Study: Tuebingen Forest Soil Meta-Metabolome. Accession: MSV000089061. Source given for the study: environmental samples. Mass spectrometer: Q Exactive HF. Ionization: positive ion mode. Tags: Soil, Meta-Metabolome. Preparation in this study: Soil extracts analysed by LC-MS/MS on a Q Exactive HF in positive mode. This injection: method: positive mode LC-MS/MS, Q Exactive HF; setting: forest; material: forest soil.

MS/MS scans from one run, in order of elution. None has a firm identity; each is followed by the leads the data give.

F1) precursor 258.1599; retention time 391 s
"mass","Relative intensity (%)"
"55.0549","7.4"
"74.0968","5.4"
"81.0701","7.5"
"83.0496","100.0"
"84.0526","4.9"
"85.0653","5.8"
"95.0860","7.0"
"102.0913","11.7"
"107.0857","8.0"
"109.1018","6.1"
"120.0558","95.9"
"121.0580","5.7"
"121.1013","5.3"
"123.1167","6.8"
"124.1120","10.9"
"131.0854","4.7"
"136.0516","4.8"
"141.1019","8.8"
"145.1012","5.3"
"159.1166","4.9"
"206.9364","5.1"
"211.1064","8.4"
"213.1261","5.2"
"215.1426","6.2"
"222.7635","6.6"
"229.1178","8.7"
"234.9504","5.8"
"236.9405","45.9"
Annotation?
Small ions: 145.1012 C11H13+, 124.1120 C8H14N+, 123.1167 C9H15+, 120.0558 C6H6N3+, 109.1018 C8H13+, 107.0857 C8H11+, 102.0913 C5H12NO+, 95.0860 C7H11+, 85.0653 C5H9O+, 83.0496 C5H7O+, 81.0701 C6H9+, 74.0968 C4H12N+.

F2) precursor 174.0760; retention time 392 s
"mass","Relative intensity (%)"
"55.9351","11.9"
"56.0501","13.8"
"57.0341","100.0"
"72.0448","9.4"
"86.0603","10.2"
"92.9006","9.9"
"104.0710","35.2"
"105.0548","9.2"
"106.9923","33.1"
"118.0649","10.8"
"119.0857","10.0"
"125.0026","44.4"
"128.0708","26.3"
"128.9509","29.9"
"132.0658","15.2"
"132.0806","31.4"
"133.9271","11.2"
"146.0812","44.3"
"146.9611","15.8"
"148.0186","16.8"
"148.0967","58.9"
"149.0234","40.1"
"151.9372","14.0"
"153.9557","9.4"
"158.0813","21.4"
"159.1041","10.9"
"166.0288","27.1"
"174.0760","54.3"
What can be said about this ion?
Tentative composition C7H12NO4+.

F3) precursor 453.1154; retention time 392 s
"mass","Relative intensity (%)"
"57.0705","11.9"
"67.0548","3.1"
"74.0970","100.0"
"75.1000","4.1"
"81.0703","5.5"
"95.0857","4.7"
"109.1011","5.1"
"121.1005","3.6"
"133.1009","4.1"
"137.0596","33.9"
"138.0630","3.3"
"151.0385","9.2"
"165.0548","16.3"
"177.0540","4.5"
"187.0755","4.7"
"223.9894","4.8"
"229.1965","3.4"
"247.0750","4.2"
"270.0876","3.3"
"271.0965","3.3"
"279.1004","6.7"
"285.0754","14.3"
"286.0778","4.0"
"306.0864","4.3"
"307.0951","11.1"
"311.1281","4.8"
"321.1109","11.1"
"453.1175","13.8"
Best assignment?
Small ions: 109.1011 C8H13+, 81.0703 C6H9+, 74.0970 C4H12N+.

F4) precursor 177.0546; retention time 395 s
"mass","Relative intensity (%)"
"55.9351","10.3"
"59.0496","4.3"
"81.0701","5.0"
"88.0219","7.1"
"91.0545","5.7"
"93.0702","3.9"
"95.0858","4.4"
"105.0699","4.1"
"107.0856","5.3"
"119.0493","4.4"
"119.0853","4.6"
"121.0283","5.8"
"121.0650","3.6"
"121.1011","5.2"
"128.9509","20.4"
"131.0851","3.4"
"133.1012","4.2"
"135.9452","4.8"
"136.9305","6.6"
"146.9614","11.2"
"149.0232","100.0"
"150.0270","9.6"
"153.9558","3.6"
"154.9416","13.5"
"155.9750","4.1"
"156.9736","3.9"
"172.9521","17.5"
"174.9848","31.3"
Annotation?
Ion C10H9O3+, likely [M+H]+ of C10H8O3; structure open. Much of the strong signal is not assigned to this ion.

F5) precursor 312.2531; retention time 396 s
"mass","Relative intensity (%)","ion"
"55.0548","8.2","C4H7+"
"57.0705","13.5","C4H9+"
"67.0547","9.2","C5H7+"
"69.0704","8.4","C5H9+"
"74.0969","100.0",""
"81.0703","19.8","C6H9+"
"85.0652","7.3","C5H9O+"
"95.0859","16.3","C7H11+"
"105.0700","8.8","C8H9+"
"107.0855","10.6","C8H11+"
"109.1012","13.2","C8H13+"
"119.0855","7.5","C9H11+"
"121.1012","8.3",""
"123.1171","7.2","C9H15+"
"131.0852","10.4","C10H11+"
"133.1011","12.0",""
"145.1011","7.6","C11H13+"
"147.0803","10.0","C10H11O+"
"159.1164","8.7","C12H15+"
"171.1168","10.3","C13H15+"
"185.0962","7.7",""
"187.1116","52.4",""
"199.1113","9.4",""
"213.1275","10.6",""
"225.1270","9.6",""
"253.1954","9.6",""
"267.1729","10.4",""
"269.1893","15.0",""
Identity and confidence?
Tentative composition C18H34NO3+.

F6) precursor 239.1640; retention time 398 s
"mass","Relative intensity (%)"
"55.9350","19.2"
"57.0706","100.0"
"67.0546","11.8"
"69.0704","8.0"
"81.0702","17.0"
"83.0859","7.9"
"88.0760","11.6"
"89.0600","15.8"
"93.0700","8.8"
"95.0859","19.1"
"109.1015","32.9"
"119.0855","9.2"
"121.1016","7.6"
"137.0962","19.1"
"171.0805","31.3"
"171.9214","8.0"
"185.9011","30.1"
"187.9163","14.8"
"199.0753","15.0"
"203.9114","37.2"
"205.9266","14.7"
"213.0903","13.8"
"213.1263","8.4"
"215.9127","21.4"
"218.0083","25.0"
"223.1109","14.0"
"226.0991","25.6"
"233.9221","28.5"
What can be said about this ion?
The ion is C14H23O3+. Much of the strong signal is not assigned to this ion.

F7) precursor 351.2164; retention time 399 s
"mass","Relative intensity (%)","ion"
"57.0705","9.3","C4H9+"
"67.0548","8.4","C5H7+"
"69.0704","12.7","C5H9+"
"74.0970","70.0",""
"81.0703","15.9","C6H9+"
"83.0857","8.3","C6H11+"
"93.0702","12.8","C7H9+"
"95.0859","21.0","C7H11+"
"107.0857","71.6","C8H11+"
"108.0892","7.1",""
"109.1011","13.0","C8H13+"
"119.0857","8.3","C9H11+"
"121.1012","15.6",""
"133.1009","12.3",""
"139.1119","15.4","C9H15O+"
"147.1167","9.8","C11H15+"
"149.0960","13.3","C10H13O+"
"159.1166","7.4","C12H15+"
"167.1064","100.0","C10H15O2+"
"168.1097","11.3",""
"241.1940","9.9",""
"243.2104","33.6","C18H27+"
"282.2784","7.2",""
"287.2005","66.8","C19H27O2+"
"288.2037","15.0",""
"289.2112","6.9",""
"292.2626","9.2",""
"320.2576","23.7",""
Best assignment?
Ion C20H31O5+, likely [M+H]+ of C20H30O5; structure open.

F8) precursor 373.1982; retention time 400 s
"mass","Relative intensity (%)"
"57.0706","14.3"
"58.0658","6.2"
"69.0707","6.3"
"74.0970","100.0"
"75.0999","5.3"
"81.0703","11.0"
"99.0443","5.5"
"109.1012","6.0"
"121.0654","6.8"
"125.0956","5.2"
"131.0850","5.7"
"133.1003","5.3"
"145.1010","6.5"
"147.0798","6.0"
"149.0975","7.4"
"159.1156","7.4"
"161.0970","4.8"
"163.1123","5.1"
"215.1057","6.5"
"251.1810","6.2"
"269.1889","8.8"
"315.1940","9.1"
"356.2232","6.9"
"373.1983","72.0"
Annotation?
The ion is C20H30NaO5+. This scan alone may not settle the call. Much of the strong signal is not assigned to this ion.

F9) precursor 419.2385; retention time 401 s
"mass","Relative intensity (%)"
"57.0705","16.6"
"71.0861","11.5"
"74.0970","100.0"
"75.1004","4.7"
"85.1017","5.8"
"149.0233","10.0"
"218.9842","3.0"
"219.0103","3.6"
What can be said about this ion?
Tentative composition C22H36NaO6+. Much of the strong signal is not assigned to this ion.

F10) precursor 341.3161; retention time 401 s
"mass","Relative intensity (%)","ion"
"55.0548","3.6",""
"57.0705","9.3","C4H9+"
"61.0766","3.5",""
"67.0547","4.9","C5H7+"
"69.0703","9.2","C5H9+"
"73.0472","3.1",""
"74.0970","57.5","C4H12N+"
"81.0702","8.1","C6H9+"
"83.0857","3.5",""
"95.0860","7.7","C7H11+"
"98.0601","7.8","C5H8NO+"
"109.1009","4.1","C8H13+"
"123.1166","3.7",""
"137.0600","5.6","C8H9O2+"
"159.1171","3.1",""
"161.0963","3.7",""
"209.0957","3.9",""
"229.0804","6.7",""
"240.2314","17.4",""
"241.2365","3.9",""
"251.1437","3.6",""
"297.1489","3.3",""
"299.1050","5.1",""
"306.2788","100.0","C20H36NO+"
"307.2824","29.5",""
"308.2855","6.7",""
"323.3038","9.4",""
"324.2896","3.9",""
What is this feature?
Tentatively the lipid FA 18:1;O amide of ethylenediamine (C20H40N2O2, [M+H]+).

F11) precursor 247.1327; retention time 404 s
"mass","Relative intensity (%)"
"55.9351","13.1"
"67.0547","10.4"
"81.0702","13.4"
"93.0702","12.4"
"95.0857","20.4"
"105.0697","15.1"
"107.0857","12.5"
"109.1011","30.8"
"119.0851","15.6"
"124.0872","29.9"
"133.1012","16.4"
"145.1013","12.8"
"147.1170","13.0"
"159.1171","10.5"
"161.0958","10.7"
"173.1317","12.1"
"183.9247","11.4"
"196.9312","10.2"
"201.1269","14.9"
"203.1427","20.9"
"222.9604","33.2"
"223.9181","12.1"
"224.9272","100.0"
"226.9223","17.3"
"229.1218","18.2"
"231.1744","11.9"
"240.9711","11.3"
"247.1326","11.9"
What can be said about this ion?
The ion is C15H19O3+.

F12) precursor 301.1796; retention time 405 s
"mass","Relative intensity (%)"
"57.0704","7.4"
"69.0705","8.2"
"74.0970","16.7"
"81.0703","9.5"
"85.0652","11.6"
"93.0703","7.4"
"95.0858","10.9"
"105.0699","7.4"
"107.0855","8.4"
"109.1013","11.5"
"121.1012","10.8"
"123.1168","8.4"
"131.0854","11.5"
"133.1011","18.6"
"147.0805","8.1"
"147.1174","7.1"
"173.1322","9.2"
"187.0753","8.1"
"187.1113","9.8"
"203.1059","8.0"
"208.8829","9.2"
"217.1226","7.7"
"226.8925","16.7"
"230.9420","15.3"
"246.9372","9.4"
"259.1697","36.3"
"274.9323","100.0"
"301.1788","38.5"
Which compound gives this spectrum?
The ion is C19H25O3+.

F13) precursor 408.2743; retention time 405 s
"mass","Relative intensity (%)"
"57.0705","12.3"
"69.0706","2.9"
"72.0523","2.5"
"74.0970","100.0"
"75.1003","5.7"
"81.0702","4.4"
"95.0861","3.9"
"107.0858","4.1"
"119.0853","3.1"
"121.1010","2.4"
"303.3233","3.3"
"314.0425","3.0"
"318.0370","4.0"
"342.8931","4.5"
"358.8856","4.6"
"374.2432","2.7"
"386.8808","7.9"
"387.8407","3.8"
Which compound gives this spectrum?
Tentative formulas, best first: C23H38NO5+, score 0.64. Under C23H38NO5+: peaks explained: 107.0858 C8H11+, 81.0702 C6H9+, 74.0970 C4H12N+, 57.0705 C4H9+.

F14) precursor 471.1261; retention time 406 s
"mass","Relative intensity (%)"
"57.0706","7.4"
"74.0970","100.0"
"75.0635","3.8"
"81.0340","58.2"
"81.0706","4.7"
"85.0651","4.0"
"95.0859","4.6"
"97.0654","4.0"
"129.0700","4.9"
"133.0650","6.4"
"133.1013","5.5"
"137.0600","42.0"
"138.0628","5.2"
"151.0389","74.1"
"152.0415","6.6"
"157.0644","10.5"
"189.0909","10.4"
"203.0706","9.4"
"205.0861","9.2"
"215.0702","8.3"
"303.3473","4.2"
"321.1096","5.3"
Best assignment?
Small ions: 151.0389 C8H7O3+, 137.0600 C8H9O2+, 81.0340 C5H5O+, 74.0970 C4H12N+.

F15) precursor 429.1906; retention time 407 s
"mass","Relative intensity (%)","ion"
"74.0970","13.3",""
"81.0340","10.1","C5H5O+"
"105.0700","3.1",""
"133.0648","100.0","C9H9O+"
"134.0683","9.7",""
Which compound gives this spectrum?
Tentative composition C24H29O7+.

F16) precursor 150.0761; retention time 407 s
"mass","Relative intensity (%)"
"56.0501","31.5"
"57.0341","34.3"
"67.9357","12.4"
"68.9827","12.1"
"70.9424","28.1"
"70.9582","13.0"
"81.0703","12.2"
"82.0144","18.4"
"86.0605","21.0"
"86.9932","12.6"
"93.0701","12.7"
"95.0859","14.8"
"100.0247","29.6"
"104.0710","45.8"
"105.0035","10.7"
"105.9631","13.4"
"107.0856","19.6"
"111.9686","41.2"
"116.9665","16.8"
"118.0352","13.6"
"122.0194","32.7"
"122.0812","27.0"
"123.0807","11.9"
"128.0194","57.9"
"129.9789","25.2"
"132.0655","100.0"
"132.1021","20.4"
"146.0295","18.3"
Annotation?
Ion C5H12NO4+, likely [M+H]+ of C5H11NO4; structure open. Much of the strong signal is not assigned to this ion.

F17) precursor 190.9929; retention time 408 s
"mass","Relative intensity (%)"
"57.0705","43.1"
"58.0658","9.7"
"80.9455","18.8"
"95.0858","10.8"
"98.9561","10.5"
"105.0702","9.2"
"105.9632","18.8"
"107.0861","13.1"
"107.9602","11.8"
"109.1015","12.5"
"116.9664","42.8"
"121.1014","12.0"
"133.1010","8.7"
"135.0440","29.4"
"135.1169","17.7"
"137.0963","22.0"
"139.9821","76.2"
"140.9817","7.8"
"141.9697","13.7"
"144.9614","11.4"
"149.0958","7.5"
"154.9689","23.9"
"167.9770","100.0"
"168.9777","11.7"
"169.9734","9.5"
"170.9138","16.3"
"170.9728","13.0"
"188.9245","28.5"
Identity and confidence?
Likely inorganic or metal-containing ion. This scan alone may not settle the call.

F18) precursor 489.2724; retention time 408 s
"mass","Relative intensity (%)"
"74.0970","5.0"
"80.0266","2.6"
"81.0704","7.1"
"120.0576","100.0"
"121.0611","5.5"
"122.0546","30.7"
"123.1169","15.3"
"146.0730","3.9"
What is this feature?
Small ions: 123.1169 C9H15+, 81.0704 C6H9+, 74.0970 C4H12N+.

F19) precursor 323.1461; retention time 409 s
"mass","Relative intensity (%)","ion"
"55.0547","11.6","C4H7+"
"57.0705","21.3","C4H9+"
"59.0495","11.7","C3H7O+"
"67.0546","8.7","C5H7+"
"69.0341","28.3","C4H5O+"
"69.0702","8.8","C5H9+"
"74.0969","30.6",""
"81.0705","22.3","C6H9+"
"83.0497","13.0","C5H7O+"
"93.0703","17.5","C7H9+"
"95.0856","10.3","C7H11+"
"107.0859","37.6","C8H11+"
"109.0646","11.7","C7H9O+"
"109.1015","16.1","C8H13+"
"111.0439","12.6","C6H7O2+"
"111.0806","23.7","C7H11O+"
"121.1013","23.2",""
"125.0962","100.0","C8H13O+"
"126.0999","12.9",""
"135.0798","11.9","C9H11O+"
"137.0957","9.8","C9H13O+"
"149.0961","95.5","C10H13O+"
"150.0988","11.3",""
"151.1111","12.0","C10H15O+"
"153.0910","58.4","C9H13O2+"
"154.0965","12.6",""
"163.1476","11.4","C12H19+"
"191.1420","12.1","C11H20NaO+"
Which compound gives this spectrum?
Tentative composition C15H24NaO6+. This spectrum alone may not be enough to confirm it.
